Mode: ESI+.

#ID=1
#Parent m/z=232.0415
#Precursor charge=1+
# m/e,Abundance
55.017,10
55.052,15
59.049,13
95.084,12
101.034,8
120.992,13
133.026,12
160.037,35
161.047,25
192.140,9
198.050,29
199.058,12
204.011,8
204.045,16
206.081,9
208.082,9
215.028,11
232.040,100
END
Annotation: Losses from the precursor: CO to 204.045, C2H4 to 204.011. Small ions: 55.017 C3H3O+. No formula scored well. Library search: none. Retention 1.8 min.

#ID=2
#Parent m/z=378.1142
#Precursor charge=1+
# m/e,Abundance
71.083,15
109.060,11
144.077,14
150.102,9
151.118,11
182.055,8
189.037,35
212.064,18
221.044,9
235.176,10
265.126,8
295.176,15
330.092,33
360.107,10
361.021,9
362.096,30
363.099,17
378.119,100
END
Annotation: Losses from the precursor: H2O to 360.107. No formula scored well. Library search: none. Retention 1.7 min.

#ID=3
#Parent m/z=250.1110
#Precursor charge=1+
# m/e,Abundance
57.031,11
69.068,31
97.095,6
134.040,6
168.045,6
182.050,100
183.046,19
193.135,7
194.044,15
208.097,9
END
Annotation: Likely formula C11H15N5S ([M+H]+, ion C11H16N5S+). Class: Imidazopyrimidines. A better scan would help confirm this. (p = 0.88). Retention 1.8 min.
Assigned peaks: m/z 69.068 C5H9+ | m/z 182.050 C6H8N5S+
Candidates for C11H15N5S [M+H]+, with the chance of each: N-(3-methylbut-2-enyl)-2-methylsulfanyl-7H-purin-6-amine, CSc1nc(NCC=C(C)C)c2[nH]cnc2n1: 0.22 | other: 0.78

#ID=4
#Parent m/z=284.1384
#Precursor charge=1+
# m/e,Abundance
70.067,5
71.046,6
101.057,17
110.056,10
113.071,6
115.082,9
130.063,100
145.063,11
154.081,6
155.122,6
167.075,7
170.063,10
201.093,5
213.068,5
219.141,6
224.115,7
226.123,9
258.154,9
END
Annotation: The ion is C16H18N3O2+. Retention 1.3 min.

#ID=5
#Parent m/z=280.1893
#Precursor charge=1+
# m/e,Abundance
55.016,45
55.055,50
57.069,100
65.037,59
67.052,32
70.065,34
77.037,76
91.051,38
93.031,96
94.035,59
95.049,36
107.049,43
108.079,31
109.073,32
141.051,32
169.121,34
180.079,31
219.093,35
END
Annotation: Likely formula C16H25NO3 ([M+H]+, ion C16H26NO3+). Some main peaks are unassigned, so the spectrum may be mixed. Retention 1.7 min.

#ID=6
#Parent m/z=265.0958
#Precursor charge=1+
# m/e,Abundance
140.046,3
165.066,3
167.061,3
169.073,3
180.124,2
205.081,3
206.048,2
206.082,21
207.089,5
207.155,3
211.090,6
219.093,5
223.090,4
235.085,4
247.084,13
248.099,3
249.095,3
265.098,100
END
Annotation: Likely formula C16H12N2O2 ([M+H]+, ion C16H13N2O2+). (p = 0.83). Retention 1.3 min.
Assigned peaks: m/z 165.066 C8H9N2O2+ | m/z 167.061 C11H7N2+ | m/z 219.093 C15H11N2+ | m/z 235.085 C15H11N2O+ | m/z 247.084 C16H11N2O+ | m/z 265.098 C16H13N2O2+ precursor
Candidates for C16H12N2O2 [M+H]+, with the chance of each: Perlolyrine, OCc1ccc(-c2nccc3c2[nH]c2ccccc23)o1: 0.47 | OCc1ccc(-c2nccc3[nH]c4ccccc4c23)o1: 0.10 | [2-(9H-pyrido[3,4-b]indol-1-yl)furan-3-yl]methanol, OCc1ccoc1-c1nccc2c1[nH]c1ccccc12: 0.07 | other: 0.36

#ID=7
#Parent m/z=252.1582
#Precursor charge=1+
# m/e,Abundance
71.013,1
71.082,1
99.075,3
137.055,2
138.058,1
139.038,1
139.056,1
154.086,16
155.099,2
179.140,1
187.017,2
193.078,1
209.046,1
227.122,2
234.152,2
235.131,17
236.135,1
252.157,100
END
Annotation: Tentative composition C14H22NO3+. (p = 0.58). Retention 1.4 min.
Assigned peaks: m/z 71.013 C3H3O2+ | m/z 139.038 C7H7O3+ | m/z 154.086 C8H12NO2+ | m/z 235.131 C14H19O3+ | m/z 252.157 C14H22NO3+ precursor

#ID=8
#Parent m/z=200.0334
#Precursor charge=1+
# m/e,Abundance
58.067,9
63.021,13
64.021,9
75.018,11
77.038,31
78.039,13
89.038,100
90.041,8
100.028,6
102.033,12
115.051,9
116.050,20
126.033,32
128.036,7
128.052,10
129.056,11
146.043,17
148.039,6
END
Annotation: Tentative composition C11H6NO3+. A better scan would help confirm this. Retention 1.7 min.

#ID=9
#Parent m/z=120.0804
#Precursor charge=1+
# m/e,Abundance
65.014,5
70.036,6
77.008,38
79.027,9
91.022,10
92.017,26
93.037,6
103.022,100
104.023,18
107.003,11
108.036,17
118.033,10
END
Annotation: Tentative composition C8H10N+. A better scan would help confirm this. Retention 1.3 min.

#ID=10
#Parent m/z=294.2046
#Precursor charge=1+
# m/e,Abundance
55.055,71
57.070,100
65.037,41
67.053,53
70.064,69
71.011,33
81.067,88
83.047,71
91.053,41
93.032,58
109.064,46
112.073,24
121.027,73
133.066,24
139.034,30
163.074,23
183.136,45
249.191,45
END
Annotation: Tentative composition C17H28NO3+. (p = 0.57). Retention 1.8 min.
Assigned peaks: m/z 55.055 C4H7+ | m/z 57.070 C4H9+ | m/z 65.037 C5H5+ | m/z 67.053 C5H7+ | m/z 70.064 C4H8N+ | m/z 71.011 C3H3O2+ | m/z 83.047 C5H7O+ | m/z 91.053 C7H7+ | m/z 93.032 C6H5O+ | m/z 109.064 C7H9O+ | m/z 121.027 C7H5O2+ | m/z 133.066 C9H9O+ | m/z 163.074 C10H11O2+ | m/z 183.136 C11H19O2+

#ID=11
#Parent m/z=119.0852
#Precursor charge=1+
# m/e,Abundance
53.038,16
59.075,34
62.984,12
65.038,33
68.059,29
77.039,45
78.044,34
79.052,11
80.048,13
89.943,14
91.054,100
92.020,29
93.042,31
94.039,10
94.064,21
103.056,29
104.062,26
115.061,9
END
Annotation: The ion is C9H11+. Some main peaks are unassigned, so the spectrum may be mixed. Retention 1.7 min.

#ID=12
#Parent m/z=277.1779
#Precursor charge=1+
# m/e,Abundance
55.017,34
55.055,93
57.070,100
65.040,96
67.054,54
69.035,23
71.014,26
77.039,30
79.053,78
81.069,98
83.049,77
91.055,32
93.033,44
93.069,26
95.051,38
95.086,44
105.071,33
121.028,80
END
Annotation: Tentative composition C17H25O3+. (p = 0.61). Retention 1.8 min.
Assigned peaks: m/z 55.017 C3H3O+ | m/z 55.055 C4H7+ | m/z 57.070 C4H9+ | m/z 65.040 C5H5+ | m/z 67.054 C5H7+ | m/z 71.014 C3H3O2+ | m/z 77.039 C6H5+ | m/z 79.053 C6H7+ | m/z 81.069 C6H9+ | m/z 83.049 C5H7O+ | m/z 91.055 C7H7+ | m/z 93.033 C6H5O+ | m/z 93.069 C7H9+ | m/z 95.086 C7H11+ | m/z 105.071 C8H9+ | m/z 121.028 C7H5O2+

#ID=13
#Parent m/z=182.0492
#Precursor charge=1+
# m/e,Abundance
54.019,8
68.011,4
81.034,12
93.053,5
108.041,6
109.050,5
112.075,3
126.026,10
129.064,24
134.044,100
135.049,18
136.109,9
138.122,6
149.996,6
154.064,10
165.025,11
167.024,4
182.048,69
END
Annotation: [M+H]+ of C6H7N5S; best candidate, uncertain: 6-Methylthioguanine, CSc1nc(N)nc2[nH]cnc12. A better scan would help confirm this. (p = 0.57). Retention 1.8 min.
Assigned peaks: m/z 109.050 C4H5N4+ | m/z 134.044 C5H4N5+ | m/z 182.048 C6H8N5S+ precursor
Candidates for C6H7N5S [M+H]+, with the chance of each: 6-Methylthioguanine, CSc1nc(N)nc2[nH]cnc12: 0.57 | other: 0.43

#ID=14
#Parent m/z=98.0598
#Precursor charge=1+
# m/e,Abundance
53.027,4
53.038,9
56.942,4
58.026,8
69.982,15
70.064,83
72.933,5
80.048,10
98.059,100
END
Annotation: Likely formula C5H7NO ([M+H]+, ion C5H8NO+). (p = 0.85). Retention 1.3 min.
Assigned peaks: m/z 53.038 C4H5+ | m/z 70.064 C4H8N+ | m/z 80.048 C5H6N+ | m/z 98.059 C5H8NO+ precursor

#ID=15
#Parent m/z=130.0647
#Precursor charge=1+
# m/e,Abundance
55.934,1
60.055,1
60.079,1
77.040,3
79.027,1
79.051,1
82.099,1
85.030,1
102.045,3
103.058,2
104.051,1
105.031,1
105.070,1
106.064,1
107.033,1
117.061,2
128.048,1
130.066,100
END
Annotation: The ion is C9H8N+. Retention 1.3 min.

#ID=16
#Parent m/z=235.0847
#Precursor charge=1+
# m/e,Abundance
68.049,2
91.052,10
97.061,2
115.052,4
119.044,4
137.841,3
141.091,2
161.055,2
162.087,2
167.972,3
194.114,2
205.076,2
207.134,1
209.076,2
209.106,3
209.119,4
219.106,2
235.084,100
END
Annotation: The ion is C15H11N2O+. A better scan would help confirm this. Retention 1.4 min.

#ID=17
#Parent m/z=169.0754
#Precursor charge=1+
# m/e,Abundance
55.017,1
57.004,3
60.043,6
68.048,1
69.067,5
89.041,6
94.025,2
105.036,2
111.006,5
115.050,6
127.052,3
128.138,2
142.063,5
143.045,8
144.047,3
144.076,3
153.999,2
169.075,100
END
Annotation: The ion is C11H9N2+. A better scan would help confirm this. Retention 1.5 min.

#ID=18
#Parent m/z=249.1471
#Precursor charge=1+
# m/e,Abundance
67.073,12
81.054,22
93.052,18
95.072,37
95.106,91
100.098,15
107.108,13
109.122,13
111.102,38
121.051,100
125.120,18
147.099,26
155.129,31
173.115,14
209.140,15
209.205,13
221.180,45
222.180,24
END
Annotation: Tentative composition C15H21O3+. This ion alone may not settle the call. Some main peaks are unassigned, so the spectrum may be mixed. Retention 1.5 min.

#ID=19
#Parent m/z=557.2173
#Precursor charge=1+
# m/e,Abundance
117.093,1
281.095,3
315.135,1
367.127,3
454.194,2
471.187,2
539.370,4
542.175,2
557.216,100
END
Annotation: The ion is C24H38NaO13+. A better scan would help confirm this. Retention 1.8 min.

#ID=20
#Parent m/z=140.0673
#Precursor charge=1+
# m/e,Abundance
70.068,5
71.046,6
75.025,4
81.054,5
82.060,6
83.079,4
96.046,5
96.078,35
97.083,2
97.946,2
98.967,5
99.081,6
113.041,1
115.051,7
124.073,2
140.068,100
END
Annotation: Tentative composition C5H11NNaO2+. A better scan would help confirm this. Retention 1.9 min.

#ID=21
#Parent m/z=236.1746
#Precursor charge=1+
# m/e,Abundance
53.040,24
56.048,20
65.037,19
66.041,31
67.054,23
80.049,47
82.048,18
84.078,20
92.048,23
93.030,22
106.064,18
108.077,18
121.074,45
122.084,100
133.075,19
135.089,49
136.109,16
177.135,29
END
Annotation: Small ions: 67.054 C5H7+, 56.048 C3H6N+. No formula scored well. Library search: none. Retention 1.4 min.

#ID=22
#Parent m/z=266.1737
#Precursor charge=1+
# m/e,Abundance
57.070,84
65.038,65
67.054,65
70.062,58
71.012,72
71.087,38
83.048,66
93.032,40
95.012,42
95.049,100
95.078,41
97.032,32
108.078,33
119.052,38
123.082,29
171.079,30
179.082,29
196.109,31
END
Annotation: Likely formula C15H23NO3 ([M+H]+, ion C15H24NO3+). (p = 0.81). Retention 1.5 min.
Assigned peaks: m/z 57.070 C4H9+ | m/z 65.038 C5H5+ | m/z 67.054 C5H7+ | m/z 71.012 C3H3O2+ | m/z 71.087 C5H11+ | m/z 83.048 C5H7O+ | m/z 93.032 C6H5O+ | m/z 95.012 C5H3O2+ | m/z 95.049 C6H7O+ | m/z 171.079 C12H11O+

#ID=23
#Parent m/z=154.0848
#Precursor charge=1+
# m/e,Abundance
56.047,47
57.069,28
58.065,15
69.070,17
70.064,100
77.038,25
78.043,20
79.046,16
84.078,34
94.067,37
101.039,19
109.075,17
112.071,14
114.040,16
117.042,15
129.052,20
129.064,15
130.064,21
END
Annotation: Tentative composition C8H12NO2+. Some main peaks are unassigned, so the spectrum may be mixed. Retention 1.4 min.

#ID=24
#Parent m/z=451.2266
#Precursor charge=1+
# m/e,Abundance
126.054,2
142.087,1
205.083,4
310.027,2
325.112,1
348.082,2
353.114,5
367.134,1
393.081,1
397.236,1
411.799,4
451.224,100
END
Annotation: The ion is C22H36NaO8+. This ion alone may not settle the call. Retention 1.8 min.

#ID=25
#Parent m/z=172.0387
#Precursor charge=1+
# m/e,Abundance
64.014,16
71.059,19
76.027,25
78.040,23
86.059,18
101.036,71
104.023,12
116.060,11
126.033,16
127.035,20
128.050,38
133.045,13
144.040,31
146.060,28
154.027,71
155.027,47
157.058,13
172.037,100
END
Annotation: Losses from the precursor: CO2 to 128.050, CH2O2 to 126.033. No formula scored well. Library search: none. Retention 1.7 min.

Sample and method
Sample origin: Antarctic bacteria
Mass spectrometer: Agilent QTOF
Medium: YES
Treatment: untreated control
Project: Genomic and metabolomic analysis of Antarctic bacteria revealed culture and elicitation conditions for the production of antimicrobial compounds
